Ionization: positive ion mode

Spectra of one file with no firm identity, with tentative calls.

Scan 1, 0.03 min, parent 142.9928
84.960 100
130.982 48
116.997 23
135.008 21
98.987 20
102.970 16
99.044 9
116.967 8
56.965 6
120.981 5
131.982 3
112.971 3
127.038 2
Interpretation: Likely inorganic or metal-containing ion.

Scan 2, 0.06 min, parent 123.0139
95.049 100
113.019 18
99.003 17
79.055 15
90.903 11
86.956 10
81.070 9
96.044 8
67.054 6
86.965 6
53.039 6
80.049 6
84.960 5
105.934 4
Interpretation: No confident match or formula.

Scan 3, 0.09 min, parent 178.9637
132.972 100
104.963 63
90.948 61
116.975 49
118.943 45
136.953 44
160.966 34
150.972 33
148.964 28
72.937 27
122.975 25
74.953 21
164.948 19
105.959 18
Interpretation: Likely inorganic or metal-containing ion.

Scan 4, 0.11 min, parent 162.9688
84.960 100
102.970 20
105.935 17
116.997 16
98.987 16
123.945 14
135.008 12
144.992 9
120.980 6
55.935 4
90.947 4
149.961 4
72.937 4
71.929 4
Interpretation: Likely inorganic or metal-containing ion.

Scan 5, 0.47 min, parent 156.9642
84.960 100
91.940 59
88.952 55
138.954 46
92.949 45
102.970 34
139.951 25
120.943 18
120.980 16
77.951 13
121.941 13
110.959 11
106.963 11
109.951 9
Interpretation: Likely inorganic or metal-containing ion.

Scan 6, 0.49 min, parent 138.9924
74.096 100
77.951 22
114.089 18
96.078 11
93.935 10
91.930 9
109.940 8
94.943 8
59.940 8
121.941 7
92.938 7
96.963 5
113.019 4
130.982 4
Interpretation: Likely inorganic or metal-containing ion.

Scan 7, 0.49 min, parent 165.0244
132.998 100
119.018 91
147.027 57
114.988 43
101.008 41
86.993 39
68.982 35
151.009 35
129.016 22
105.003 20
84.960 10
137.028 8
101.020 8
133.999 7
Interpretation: Mass differences fit CH4O to 132.998, CH2O2 to 119.018, C2H4O2 to 105.003, CH2O2 + H2O to 101.008.

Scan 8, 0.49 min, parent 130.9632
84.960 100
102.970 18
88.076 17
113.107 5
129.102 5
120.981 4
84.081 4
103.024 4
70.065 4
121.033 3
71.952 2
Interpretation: Likely inorganic or metal-containing ion.

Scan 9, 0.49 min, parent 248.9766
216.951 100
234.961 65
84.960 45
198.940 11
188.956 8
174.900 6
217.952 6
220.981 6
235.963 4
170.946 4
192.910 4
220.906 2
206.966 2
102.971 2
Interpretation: Likely inorganic or metal-containing ion.

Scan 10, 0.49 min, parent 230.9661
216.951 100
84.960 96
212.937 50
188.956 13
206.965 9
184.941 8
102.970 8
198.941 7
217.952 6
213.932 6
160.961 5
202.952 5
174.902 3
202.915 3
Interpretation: Likely inorganic or metal-containing ion.

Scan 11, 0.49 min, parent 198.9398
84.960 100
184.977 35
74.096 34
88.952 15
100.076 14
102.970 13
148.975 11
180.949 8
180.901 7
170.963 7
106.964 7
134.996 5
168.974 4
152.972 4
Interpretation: Likely inorganic or metal-containing ion.

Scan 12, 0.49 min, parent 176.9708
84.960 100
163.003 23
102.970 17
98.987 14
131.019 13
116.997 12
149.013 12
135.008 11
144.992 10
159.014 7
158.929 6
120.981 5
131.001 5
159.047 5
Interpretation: Likely inorganic or metal-containing ion.

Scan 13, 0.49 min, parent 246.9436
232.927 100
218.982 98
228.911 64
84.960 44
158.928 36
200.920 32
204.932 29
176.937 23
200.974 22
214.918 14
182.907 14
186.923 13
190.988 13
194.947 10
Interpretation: Likely inorganic or metal-containing ion.

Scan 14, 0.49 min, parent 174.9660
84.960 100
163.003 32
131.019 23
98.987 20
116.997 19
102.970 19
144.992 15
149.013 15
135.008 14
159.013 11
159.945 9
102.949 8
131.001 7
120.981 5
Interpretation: Likely inorganic or metal-containing ion.

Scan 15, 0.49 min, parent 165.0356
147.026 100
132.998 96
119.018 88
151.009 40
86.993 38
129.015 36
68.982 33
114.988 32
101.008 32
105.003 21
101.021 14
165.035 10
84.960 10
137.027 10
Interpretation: Mass differences fit H2O to 147.026, 2 H2O to 129.015, CH2O2 + H2O to 101.021.

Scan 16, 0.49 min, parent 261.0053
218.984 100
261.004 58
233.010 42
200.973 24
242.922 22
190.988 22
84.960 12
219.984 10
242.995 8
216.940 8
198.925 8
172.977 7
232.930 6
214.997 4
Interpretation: Likely inorganic or metal-containing ion.

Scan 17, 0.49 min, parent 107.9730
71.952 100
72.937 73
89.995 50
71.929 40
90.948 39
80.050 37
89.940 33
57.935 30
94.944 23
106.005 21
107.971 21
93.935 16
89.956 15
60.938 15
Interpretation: Likely inorganic or metal-containing ion.

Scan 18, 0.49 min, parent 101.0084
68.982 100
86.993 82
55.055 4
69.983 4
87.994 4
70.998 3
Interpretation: Likely magnesium adduct ion: MgC2H5O3+.

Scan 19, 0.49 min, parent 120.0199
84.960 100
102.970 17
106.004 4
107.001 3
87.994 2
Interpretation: Likely inorganic or metal-containing ion.

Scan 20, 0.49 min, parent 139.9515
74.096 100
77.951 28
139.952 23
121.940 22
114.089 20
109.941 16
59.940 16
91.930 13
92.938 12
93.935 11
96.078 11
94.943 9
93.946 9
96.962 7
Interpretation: Likely inorganic or metal-containing ion.

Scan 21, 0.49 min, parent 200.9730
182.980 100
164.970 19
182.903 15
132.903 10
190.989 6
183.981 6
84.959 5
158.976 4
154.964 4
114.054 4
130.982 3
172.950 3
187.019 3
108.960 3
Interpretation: Likely inorganic or metal-containing ion.

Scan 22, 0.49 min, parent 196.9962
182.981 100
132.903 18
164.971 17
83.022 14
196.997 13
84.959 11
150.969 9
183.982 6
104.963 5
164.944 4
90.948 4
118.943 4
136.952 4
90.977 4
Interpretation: Likely inorganic or metal-containing ion.

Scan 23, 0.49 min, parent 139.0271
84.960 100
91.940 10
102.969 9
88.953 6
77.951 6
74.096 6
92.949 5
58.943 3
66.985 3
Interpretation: Likely inorganic or metal-containing ion.

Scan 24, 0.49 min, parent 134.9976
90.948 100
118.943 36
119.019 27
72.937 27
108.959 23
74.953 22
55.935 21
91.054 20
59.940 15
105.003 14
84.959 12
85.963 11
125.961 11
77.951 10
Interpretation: Likely inorganic or metal-containing ion.

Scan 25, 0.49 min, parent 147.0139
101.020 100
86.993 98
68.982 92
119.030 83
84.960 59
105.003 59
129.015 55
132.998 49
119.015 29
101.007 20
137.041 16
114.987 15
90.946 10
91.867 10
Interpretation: Likely magnesium adduct ion: MgC3H7O5+.

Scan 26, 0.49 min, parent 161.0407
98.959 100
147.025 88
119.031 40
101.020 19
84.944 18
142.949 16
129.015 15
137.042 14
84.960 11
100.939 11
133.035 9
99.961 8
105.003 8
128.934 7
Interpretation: Mass differences fit CH4O to 129.015, C2H2O to 119.031, C2H4O2 to 101.020.

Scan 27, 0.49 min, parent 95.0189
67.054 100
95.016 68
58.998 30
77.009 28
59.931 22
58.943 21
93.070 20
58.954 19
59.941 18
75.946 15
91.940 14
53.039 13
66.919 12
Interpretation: Mass differences fit H2O to 77.009, 2 H2O to 58.998.

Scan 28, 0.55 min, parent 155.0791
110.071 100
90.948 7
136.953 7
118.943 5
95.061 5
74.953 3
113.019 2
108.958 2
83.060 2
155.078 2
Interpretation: Tentative composition C5H12N2NaO2+.

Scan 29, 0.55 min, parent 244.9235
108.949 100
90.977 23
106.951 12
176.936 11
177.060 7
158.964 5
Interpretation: Likely inorganic or metal-containing ion.
